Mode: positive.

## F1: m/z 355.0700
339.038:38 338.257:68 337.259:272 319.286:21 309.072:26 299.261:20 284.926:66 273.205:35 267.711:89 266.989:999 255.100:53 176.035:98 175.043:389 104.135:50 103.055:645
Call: Likely siloxane background ion. This scan alone may not settle the call. It comes off at 19.3 min.

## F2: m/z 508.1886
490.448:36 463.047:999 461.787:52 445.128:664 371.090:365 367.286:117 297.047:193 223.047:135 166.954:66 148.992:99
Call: Likely siloxane background ion. This scan alone may not settle the call. It comes off at 19.1 min.

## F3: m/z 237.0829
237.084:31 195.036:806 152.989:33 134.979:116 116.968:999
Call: Probably not a sample metabolite as such: calcium adduct ion, CaC8H21O3S+. It comes off at 19.5 min.

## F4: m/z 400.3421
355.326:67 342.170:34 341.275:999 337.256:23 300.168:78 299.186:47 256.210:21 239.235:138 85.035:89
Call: Ion formula C23H46NO4+; adduct and structure open. Much of the strong signal is not assigned to this ion. It comes off at 18.6 min.

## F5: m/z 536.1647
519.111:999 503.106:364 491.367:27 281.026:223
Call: Likely siloxane background ion. This scan alone may not settle the call. It comes off at 18.2 min.

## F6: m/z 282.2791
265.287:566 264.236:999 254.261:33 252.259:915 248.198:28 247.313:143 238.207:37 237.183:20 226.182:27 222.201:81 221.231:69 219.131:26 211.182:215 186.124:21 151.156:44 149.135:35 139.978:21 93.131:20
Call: Tentative composition C18H36NO+. This scan alone may not settle the call. Much of the strong signal is not assigned to this ion. It comes off at 18.2 min.

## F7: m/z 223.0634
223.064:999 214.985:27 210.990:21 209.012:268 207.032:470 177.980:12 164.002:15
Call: Likely siloxane background ion. It comes off at 19.4 min.

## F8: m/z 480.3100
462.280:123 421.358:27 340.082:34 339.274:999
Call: Tentative composition C23H47NO7P+. This scan alone may not settle the call. It comes off at 18.1 min.

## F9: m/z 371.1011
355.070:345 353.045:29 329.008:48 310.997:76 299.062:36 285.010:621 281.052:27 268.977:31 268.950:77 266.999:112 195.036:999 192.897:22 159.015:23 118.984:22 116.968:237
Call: Likely siloxane background ion. It comes off at 19.2 min.

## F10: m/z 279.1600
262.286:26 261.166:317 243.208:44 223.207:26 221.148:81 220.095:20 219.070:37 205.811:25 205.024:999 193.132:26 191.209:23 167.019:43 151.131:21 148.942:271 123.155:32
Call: Ion formula C16H23O4+; adduct and structure open. This scan alone may not settle the call. Much of the strong signal is not assigned to this ion. It comes off at 20.2 min.

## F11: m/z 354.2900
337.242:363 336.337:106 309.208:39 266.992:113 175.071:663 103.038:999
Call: Likely siloxane background ion. This scan alone may not settle the call. It comes off at 20.1 min.

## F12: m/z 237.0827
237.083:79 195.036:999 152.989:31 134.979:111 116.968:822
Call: Probably not a sample metabolite as such: calcium adduct ion, CaC8H21O3S+. It comes off at 18.5 min.

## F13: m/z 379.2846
379.285:614[C23H39O4+ (precursor)] 361.275:77[C23H37O3+ (loss of H2O)] 305.248:207[C20H33O2+ (loss of C3H6O2)] 287.237:999[C20H31O+ (loss of C3H8O3)] 269.226:424[C20H29+] 259.242:175[C19H31+] 245.226:156[C18H29+] 203.179:292[C15H23+] 203.142:72[C14H19O+] 189.164:182[C14H21+] 185.132:90[C14H17+] 177.164:109[C13H21+] 175.148:130[C13H19+] 171.117:75[C13H15+] 161.133:83[C12H17+] 147.117:75[C11H15+] 135.117:86[C10H15+] 133.101:125[C10H13+] 121.101:137[C9H13+] 119.086:91[C9H11+] 109.101:88[C8H13+] 95.086:72[C7H11+]
Call: Likely formula C23H38O4 ([M+H]+, ion C23H39O4+). Likely class: Glycerolipids. It comes off at 20.1 min.

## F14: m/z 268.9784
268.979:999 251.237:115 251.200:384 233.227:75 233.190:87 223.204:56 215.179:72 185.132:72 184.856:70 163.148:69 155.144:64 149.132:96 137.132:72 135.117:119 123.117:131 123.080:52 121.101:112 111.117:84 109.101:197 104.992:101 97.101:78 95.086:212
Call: No formula scored well. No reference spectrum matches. It comes off at 19.8 min.

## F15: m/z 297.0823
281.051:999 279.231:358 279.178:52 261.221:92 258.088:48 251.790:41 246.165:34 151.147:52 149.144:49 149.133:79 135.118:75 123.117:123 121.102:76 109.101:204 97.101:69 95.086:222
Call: Likely siloxane background ion. It comes off at 19.3 min.

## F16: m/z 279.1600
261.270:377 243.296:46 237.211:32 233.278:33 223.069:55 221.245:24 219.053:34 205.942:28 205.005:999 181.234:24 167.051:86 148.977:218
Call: Ion formula C16H23O4+; adduct and structure open. This scan alone may not settle the call. Much of the strong signal is not assigned to this ion. It comes off at 18.6 min.

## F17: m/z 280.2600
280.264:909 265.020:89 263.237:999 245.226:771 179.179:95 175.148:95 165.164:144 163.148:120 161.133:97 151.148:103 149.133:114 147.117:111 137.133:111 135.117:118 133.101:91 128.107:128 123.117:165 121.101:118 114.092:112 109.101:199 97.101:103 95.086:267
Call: No formula scored well. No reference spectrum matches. It comes off at 20.1 min.

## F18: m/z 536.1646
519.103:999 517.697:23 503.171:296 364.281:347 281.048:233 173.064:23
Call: Likely siloxane background ion. This scan alone may not settle the call. It comes off at 20.0 min.

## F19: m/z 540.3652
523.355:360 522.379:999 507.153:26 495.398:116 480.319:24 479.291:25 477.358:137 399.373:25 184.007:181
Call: Ion formula C26H55NO8P+; adduct and structure open. This scan alone may not settle the call. Much of the strong signal is not assigned to this ion. It comes off at 19.1 min.

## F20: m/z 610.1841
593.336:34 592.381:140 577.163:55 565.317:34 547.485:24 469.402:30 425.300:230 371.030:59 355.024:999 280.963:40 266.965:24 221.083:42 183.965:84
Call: Likely siloxane background ion. This scan alone may not settle the call. It comes off at 18.4 min.

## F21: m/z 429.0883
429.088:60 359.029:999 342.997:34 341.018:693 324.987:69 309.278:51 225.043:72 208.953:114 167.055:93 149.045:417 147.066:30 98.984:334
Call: Likely siloxane background ion. It comes off at 20.0 min.

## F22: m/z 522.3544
506.324:38 505.355:999 504.376:139 463.272:45 365.245:399[C18H38O5P+] 364.266:135 184.954:64 184.005:206
Call: Ion formula C26H53NO7P+; adduct and structure open. Likely class: Glycerophospholipids. This scan alone may not settle the call. It comes off at 19.7 min.

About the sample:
Organism: Mus musculus
Acquired on: LTQ Orbitrap Velos
Sample metadata: method: lipidomics LC-MS/MS positive mode, LTQ Orbitrap Velos; time: 4 days; material: lung
Data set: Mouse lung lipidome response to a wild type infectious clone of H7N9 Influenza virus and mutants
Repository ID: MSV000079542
